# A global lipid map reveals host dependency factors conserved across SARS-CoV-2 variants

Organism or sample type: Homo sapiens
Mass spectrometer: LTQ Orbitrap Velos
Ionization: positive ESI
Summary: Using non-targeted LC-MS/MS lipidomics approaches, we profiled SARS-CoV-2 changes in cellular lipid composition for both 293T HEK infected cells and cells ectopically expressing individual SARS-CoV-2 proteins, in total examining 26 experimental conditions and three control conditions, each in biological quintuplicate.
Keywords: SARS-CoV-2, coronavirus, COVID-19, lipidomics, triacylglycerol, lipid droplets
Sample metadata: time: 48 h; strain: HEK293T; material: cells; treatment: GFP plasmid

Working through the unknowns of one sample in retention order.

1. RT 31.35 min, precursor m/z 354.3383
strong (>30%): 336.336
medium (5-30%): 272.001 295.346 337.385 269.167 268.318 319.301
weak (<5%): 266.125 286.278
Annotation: Ion formula C22H44NO2+; adduct and structure open. A better scan would help confirm this. Much of the strong signal is not assigned to this ion.

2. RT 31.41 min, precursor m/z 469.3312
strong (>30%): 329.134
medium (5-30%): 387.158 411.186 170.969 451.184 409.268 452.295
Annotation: Best ion formula, uncertain: C28H46NaO4+. A better scan would help confirm this. Much of the strong signal is not assigned to this ion.

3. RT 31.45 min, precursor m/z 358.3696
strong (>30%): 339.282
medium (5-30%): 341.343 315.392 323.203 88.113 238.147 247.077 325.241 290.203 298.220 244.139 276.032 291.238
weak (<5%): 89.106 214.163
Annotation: Neutral losses: NH3 to 341.343. Ion formula C22H48NO2+; adduct and structure open.

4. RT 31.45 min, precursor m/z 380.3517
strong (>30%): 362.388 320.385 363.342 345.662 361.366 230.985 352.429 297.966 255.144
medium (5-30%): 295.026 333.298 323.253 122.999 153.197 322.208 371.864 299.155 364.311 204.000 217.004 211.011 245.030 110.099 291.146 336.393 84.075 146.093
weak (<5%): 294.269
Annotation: Best ion formula, uncertain: C22H47NNaO2+. This ion alone may not settle the call. Much of the strong signal is not assigned to this ion.

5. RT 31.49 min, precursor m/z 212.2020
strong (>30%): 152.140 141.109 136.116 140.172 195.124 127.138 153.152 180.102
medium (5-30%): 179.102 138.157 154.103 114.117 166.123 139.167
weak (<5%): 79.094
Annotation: Best ion formula, uncertain: C13H26NO+. Much of the strong signal is not assigned to this ion.

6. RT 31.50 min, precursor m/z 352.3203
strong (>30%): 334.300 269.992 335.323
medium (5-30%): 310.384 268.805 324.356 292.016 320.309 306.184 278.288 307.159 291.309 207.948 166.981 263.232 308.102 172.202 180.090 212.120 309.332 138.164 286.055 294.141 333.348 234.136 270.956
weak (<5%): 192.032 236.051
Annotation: Best ion formula, uncertain: C20H43NNaO2+. This ion alone may not settle the call. Much of the strong signal is not assigned to this ion.

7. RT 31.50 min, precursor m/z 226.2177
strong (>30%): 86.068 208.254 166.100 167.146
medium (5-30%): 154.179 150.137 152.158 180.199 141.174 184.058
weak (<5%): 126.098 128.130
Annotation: Best ion formula, uncertain: C14H28NO+. A better scan would help confirm this. Much of the strong signal is not assigned to this ion.

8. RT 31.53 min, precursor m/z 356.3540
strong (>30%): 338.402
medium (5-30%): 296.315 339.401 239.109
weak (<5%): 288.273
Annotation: Ion formula C22H46NO2+; adduct and structure open. Much of the strong signal is not assigned to this ion.

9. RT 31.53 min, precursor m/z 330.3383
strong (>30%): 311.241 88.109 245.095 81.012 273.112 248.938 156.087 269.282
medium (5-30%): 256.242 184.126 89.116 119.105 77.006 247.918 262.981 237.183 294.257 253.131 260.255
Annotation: Best ion formula, uncertain: C20H44NO2+. Much of the strong signal is not assigned to this ion.

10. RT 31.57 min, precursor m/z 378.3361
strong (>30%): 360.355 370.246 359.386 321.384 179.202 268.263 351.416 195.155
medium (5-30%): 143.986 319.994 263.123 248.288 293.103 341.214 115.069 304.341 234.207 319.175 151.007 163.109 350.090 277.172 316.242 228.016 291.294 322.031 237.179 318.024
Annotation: Ion formula C22H45NNaO2+; adduct and structure open. This ion alone may not settle the call. Much of the strong signal is not assigned to this ion.

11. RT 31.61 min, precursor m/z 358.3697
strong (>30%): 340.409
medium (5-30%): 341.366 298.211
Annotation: Ion formula C22H48NO2+; adduct and structure open. Much of the strong signal is not assigned to this ion.

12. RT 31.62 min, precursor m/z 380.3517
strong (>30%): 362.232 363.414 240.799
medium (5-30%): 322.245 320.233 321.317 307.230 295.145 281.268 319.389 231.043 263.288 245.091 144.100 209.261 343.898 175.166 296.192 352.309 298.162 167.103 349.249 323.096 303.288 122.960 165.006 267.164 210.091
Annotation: Ion formula C22H47NNaO2+; adduct and structure open. This ion alone may not settle the call. Much of the strong signal is not assigned to this ion.

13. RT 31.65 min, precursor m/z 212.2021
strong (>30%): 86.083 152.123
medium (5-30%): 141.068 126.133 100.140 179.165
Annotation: Best ion formula, uncertain: C13H26NO+. A better scan would help confirm this. Much of the strong signal is not assigned to this ion.

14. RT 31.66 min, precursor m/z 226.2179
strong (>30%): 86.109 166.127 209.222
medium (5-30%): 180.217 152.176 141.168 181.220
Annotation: Best ion formula, uncertain: C14H28NO+. Much of the strong signal is not assigned to this ion.

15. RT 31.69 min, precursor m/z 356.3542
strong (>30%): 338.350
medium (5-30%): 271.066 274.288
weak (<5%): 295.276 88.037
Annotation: Best ion formula, uncertain: C22H46NO2+. Much of the strong signal is not assigned to this ion.

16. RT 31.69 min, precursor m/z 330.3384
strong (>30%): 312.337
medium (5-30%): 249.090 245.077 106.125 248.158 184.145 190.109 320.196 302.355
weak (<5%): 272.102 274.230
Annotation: Best ion formula, uncertain: C20H44NO2+. Much of the strong signal is not assigned to this ion.

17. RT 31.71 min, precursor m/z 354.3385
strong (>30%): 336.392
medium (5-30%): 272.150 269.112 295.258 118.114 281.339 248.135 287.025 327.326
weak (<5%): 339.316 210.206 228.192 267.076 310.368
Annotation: Best ion formula, uncertain: C22H44NO2+. Much of the strong signal is not assigned to this ion.

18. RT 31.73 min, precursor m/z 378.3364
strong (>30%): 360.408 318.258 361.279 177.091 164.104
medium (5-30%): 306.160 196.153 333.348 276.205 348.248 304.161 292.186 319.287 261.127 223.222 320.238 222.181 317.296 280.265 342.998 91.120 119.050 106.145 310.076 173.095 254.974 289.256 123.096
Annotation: Ion formula C22H45NNaO2+; adduct and structure open. This ion alone may not settle the call. Much of the strong signal is not assigned to this ion.

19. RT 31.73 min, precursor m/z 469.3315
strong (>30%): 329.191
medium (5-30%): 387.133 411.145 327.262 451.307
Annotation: Best ion formula, uncertain: C28H46NaO4+. A better scan would help confirm this. Much of the strong signal is not assigned to this ion.
